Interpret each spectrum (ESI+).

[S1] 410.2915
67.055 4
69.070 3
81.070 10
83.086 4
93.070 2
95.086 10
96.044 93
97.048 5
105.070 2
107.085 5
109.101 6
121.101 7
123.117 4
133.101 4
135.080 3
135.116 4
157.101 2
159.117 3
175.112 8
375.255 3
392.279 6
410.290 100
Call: Candidate ion formulas, none certain: C23H40NO5+ (92% of fragment height). Top candidate: [M+H]+ of C23H39NO5. Under C23H40NO5+: main product ions: 392.279 C23H38NO4+, 175.112 C12H15O+, 135.116 C10H15+, 123.117 C9H15+, 121.101 C9H13+, 109.101 C8H13+, 107.085 C8H11+, 96.044 C5H6NO+, 95.086 C7H11+, 83.086 C6H11+, 81.070 C6H9+, 67.055 C5H7+. Observed at 246 s.

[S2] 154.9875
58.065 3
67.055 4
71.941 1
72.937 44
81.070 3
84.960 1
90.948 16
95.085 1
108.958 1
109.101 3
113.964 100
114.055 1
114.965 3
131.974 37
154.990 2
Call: Likely inorganic or metal-containing ion. (p = 0.80). Observed at 249 s.

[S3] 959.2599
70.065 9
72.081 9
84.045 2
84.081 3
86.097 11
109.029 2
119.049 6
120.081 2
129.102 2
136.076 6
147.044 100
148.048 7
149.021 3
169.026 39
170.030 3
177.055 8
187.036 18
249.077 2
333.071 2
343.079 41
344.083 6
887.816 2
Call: Small ions: 86.097 C5H12N+, 72.081 C4H10N+, 70.065 C4H8N+. Observed at 263 s.

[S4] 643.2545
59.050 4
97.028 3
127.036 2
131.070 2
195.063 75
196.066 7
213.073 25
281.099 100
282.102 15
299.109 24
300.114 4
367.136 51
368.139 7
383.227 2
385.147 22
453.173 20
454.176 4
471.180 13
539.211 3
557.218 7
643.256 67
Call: Likely CC(O)CC(=O)OC(C)CC(=O)OC(C)CC(=O)OC(C)CC(=O)OC(C)CC(=O)OC(C)CC(=O)OC(C)CC(=O)O (C28H44O15, [M+Na]+). Class: Carboxylic acids and derivatives. (p = 0.80). Observed at 263 s.
Candidates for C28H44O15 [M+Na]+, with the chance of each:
0.80 CC(O)CC(=O)OC(C)CC(=O)OC(C)CC(=O)OC(C)CC(=O)OC(C)CC(=O)OC(C)CC(=O)OC(C)CC(=O)O
0.20 none of these
Assigned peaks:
643.256 C28H44NaO15+ precursor
557.218 C24H38NaO13+
385.147 C16H26NaO9+
367.136 C16H24NaO8+
299.109 C12H20NaO7+
281.099 C12H18NaO6+
213.073 C8H14NaO5+
195.063 C8H12NaO4+
59.050 C3H7O+

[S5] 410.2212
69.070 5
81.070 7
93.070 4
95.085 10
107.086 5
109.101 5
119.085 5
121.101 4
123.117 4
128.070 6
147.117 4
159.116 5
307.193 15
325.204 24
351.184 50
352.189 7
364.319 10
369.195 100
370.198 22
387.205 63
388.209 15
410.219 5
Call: Small ions: 159.116 C12H15+, 109.101 C8H13+, 107.086 C8H11+, 95.085 C7H11+, 81.070 C6H9+. Observed at 263 s.

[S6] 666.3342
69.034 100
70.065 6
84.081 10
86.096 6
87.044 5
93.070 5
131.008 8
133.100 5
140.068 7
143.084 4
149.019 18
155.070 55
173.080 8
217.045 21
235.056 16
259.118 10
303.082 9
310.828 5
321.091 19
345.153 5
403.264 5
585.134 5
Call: Tentative composition C30H52NO15+. The call may need more than this one scan. (p = 0.53). Observed at 263 s.
Assigned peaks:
345.153 C16H25O8+
321.091 C23H13O2+
259.118 C12H19O6+
173.080 C8H13O4+
155.070 C8H11O3+
133.100 C10H13+
93.070 C7H9+
87.044 C4H7O2+
69.034 C4H5O+

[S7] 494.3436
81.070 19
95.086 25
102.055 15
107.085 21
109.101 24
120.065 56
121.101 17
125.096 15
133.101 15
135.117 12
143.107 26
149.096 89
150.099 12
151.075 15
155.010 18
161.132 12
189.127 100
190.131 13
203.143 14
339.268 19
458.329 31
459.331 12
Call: [M+H]+ of C28H47NO6; probably Thr-UDCA, CC(O)C(NC(=O)CCC(C)C1CCC2C3C(O)CC4CC(O)CCC4(C)C3CCC12C)C(=O)O or a near isomer. Class: Steroids and steroid derivatives. (p = 0.76). Observed at 266 s.
Assigned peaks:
203.143 C14H19O+
189.127 C13H17O+
161.132 C12H17+
151.075 C9H11O2+
149.096 C10H13O+
143.107 C8H15O2+
135.117 C10H15+
133.101 C10H13+
125.096 C8H13O+
121.101 C9H13+
109.101 C8H13+
107.085 C8H11+
102.055 C4H8NO2+
95.086 C7H11+
81.070 C6H9+

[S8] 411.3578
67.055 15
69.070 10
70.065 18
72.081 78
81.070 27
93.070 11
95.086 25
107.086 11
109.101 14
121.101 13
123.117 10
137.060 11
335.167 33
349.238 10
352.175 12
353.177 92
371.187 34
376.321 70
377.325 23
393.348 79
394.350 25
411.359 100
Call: Tentative composition C24H47N2O3+. (p = 0.54). Observed at 269 s.
Assigned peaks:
411.359 C24H47N2O3+ precursor
393.348 C24H45N2O2+
376.321 C24H42NO2+
137.060 C8H9O2+
123.117 C9H15+
121.101 C9H13+
109.101 C8H13+
107.086 C8H11+
95.086 C7H11+
93.070 C7H9+
81.070 C6H9+
72.081 C4H10N+
70.065 C4H8N+
69.070 C5H9+
67.055 C5H7+

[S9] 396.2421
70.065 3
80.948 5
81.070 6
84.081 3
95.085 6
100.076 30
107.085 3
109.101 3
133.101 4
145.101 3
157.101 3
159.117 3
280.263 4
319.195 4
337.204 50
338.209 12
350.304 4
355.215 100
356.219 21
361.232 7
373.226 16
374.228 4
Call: Small ions: 95.085 C7H11+, 81.070 C6H9+. Observed at 271 s.

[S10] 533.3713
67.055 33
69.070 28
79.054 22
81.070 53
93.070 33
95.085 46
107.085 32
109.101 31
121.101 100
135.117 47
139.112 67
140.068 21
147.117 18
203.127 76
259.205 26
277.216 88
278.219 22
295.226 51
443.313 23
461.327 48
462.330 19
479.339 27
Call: Mass differences fit 3 H2O to 479.339. Small ions: 147.117 C11H15+, 135.117 C10H15+, 121.101 C9H13+, 109.101 C8H13+, 107.085 C8H11+, 95.085 C7H11+, 93.070 C7H9+, 81.070 C6H9+, 79.054 C6H7+, 69.070 C5H9+, 67.055 C5H7+. Candidate ion formulas, none certain: C27H54N2O6P+ (96% of fragment height). Observed at 273 s.

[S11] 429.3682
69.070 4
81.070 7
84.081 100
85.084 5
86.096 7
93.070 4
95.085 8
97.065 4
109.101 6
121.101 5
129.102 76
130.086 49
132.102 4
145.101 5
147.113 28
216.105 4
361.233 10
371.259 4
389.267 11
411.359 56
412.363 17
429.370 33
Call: [M+H]+ of C24H48N2O4; a weak lead is 6-amino-2-(12-hydroxyoctadecanoylamino)hexanoic acid, CCCCCCC(O)CCCCCCCCCCC(=O)NC(CCCCN)C(=O)O or something close to it. Class: Carboxylic acids and derivatives. (p = 0.52). Observed at 273 s.
Candidates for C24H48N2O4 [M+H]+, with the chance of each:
0.25 6-amino-2-(12-hydroxyoctadecanoylamino)hexanoic acid, CCCCCCC(O)CCCCCCCCCCC(=O)NC(CCCCN)C(=O)O
0.03 CCCCCCC(O)CCCCCCCCCCC(=O)NCCCCC(N)C(=O)O (in silico)
0.72 none of these
Assigned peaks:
429.370 C24H49N2O4+ precursor
411.359 C24H47N2O3+
147.113 C6H15N2O2+
145.101 C11H13+
132.102 C6H14NO2+
130.086 C6H12NO2+
121.101 C9H13+
109.101 C8H13+
97.065 C6H9O+
95.085 C7H11+
93.070 C7H9+
86.096 C5H12N+
84.081 C5H10N+
81.070 C6H9+
69.070 C5H9+

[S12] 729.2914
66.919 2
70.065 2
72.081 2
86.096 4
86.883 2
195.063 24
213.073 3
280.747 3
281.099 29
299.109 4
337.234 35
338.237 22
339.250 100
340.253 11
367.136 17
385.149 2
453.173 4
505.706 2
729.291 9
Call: Likely formula C32H50O17 ([M+Na]+, ion C32H50NaO17+). This scan alone may not settle the call. (p = 0.81). Observed at 281 s.
Candidates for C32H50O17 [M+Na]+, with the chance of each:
0.17 CC(O)CC(=O)OC(C)CC(=O)OC(C)CC(=O)OC(C)CC(=O)OC(C)CC(=O)OC(C)CC(=O)OC(C)CC(=O)OC(C)CC(=O)O (in silico)
0.83 none of these
Assigned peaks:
729.291 C32H50NaO17+ precursor
367.136 C16H24NaO8+
339.250 C18H36NaO4+
337.234 C18H34NaO4+
281.099 C12H18NaO6+
195.063 C8H12NaO4+

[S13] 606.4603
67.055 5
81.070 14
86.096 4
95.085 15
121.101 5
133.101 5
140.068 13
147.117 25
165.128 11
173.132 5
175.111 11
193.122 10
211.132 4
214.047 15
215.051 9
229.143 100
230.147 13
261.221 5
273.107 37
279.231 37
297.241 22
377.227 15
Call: Small ions: 165.128 C11H17O+, 147.117 C11H15+, 133.101 C10H13+, 95.085 C7H11+, 81.070 C6H9+, 67.055 C5H7+. Observed at 286 s.

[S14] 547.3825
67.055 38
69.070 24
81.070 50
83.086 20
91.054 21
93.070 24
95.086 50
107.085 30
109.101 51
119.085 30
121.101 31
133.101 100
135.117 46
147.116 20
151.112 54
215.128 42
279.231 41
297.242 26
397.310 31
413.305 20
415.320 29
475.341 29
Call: Candidate ion formulas, none certain: C29H55O9+ (100% of fragment height). Top candidate: [M+H]+ of C29H54O9. Under C29H55O9+: assigned ions: 475.341 C29H47O5+, 415.320 C27H43O3+, 413.305 C27H41O3+, 397.310 C27H41O2+, 297.242 C18H33O3+, 279.231 C18H31O2+, 215.128 C11H19O4+, 151.112 C10H15O+, 147.116 C11H15+, 135.117 C10H15+, 133.101 C10H13+, 121.101 C9H13+, 119.085 C9H11+, 109.101 C8H13+, 107.085 C8H11+, 95.086 C7H11+, 93.070 C7H9+, 91.054 C7H7+, 83.086 C6H11+, 81.070 C6H9+, 69.070 C5H9+, 67.055 C5H7+. Observed at 289 s.

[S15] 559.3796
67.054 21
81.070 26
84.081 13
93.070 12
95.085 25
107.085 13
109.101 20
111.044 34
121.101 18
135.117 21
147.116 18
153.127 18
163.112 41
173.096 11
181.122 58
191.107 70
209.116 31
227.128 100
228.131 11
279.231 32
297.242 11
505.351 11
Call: Small ions: 163.112 C11H15O+, 147.116 C11H15+, 135.117 C10H15+, 121.101 C9H13+, 109.101 C8H13+, 107.085 C8H11+, 95.085 C7H11+, 93.070 C7H9+, 84.081 C5H10N+, 81.070 C6H9+, 67.054 C5H7+. Observed at 292 s.

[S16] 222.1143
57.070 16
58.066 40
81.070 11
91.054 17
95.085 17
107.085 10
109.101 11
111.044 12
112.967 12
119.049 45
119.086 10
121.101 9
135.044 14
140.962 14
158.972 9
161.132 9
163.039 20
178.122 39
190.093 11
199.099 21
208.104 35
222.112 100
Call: Small ions: 119.086 C9H11+, 107.085 C8H11+, 95.085 C7H11+, 91.054 C7H7+, 81.070 C6H9+, 58.066 C3H8N+, 57.070 C4H9+. Commonly read as 91.054 (benzyl or tropylium), though other structures fit. Observed at 294 s.

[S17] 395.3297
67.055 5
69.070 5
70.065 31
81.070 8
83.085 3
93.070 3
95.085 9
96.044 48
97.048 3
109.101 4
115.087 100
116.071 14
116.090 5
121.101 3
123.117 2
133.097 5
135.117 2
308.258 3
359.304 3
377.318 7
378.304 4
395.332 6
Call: Small ions: 116.071 C5H10NO2+, 115.087 C5H11N2O+, 95.085 C7H11+, 81.070 C6H9+, 70.065 C4H8N+. Commonly read as 70.065 (proline immonium), though other structures fit. Observed at 295 s.

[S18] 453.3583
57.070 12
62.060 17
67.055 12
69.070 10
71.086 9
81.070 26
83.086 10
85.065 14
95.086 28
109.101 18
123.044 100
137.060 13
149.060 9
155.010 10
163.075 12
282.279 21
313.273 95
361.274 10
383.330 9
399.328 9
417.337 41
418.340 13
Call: Mass differences fit 2 H2O to 417.337. Small ions: 123.044 C7H7O2+, 109.101 C8H13+, 95.086 C7H11+, 85.065 C5H9O+, 83.086 C6H11+, 81.070 C6H9+, 71.086 C5H11+, 69.070 C5H9+, 67.055 C5H7+, 62.060 C2H8NO+, 57.070 C4H9+. Observed at 307 s.

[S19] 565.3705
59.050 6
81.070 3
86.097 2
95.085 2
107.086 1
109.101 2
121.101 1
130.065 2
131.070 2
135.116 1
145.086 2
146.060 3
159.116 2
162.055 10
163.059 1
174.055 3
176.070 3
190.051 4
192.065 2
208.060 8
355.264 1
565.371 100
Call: Small ions: 159.116 C12H15+, 135.116 C10H15+, 130.065 C9H8N+, 121.101 C9H13+, 109.101 C8H13+, 107.086 C8H11+, 95.085 C7H11+, 86.097 C5H12N+, 81.070 C6H9+, 59.050 C3H7O+. Commonly read as 130.065 (indole methylene), 86.097 (leucine or isoleucine immonium), though other structures fit. Observed at 309 s.

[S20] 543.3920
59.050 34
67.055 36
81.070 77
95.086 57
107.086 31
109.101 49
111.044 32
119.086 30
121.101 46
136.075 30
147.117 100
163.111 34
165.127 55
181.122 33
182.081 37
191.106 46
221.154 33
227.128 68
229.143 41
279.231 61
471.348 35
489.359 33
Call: Likely formula C30H54O8 ([M+H]+, ion C30H55O8+). (p = 0.70). Observed at 309 s.
Assigned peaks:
489.359 C30H49O5+
471.348 C30H47O4+
279.231 C18H31O2+
229.143 C12H21O4+
227.128 C12H19O4+
221.154 C14H21O2+
191.106 C12H15O2+
181.122 C11H17O2+
165.127 C11H17O+
163.111 C11H15O+
147.117 C11H15+
121.101 C9H13+
119.086 C9H11+
111.044 C6H7O2+
109.101 C8H13+
107.086 C8H11+
95.086 C7H11+
81.070 C6H9+
67.055 C5H7+
59.050 C3H7O+

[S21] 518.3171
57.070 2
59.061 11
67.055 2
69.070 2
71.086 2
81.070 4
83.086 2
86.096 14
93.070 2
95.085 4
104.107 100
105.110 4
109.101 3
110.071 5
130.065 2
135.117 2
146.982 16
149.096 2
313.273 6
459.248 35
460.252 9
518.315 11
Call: A weak lead: LPC 16:0, C24H50NO7P, [M+Na]+. (p = 0.51). Observed at 309 s.
Assigned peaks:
459.248 C21H41NaO7P+
313.273 C19H37O3+
146.982 C2H5NaO4P+
104.107 C5H14NO+
86.096 C5H12N+

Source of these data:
Organism: Mus musculus
Mass spectrometer: Q Exactive
Material: feces
Method: C18 UHPLC, Q Exactive, positive mode
Strain: C57BL/6N
Study: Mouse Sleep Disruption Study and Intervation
Keywords: Sleep Disruption
Accession: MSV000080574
